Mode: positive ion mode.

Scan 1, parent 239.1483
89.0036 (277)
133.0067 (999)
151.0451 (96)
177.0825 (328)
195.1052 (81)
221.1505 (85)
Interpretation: Composition C10H23O6+; not identified further. A better scan would help confirm this. Much of the strong signal is not assigned to this ion. RT 234 s.

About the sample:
Organism or sample type: Homo sapiens
Mass spectrometer: LTQ Orbitrap Velos
Method: lipidomics, positive mode
Material: Calu-3 2B4 cells
Treatment: MERS-CoV expressing RFP infection
Time: 0 hours
Study: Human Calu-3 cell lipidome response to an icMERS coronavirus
